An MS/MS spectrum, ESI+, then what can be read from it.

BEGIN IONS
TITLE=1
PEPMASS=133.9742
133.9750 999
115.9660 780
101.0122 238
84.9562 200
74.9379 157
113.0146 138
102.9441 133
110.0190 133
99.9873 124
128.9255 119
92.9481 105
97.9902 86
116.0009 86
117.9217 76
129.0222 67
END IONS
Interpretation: Reads as inorganic or metal-containing ion. Confidence 0.80. Elutes at 800 s.

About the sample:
Source: Mus musculus
MS platform: maXis
Sample: treatment: saline, no Streptococcus; material: urine
Data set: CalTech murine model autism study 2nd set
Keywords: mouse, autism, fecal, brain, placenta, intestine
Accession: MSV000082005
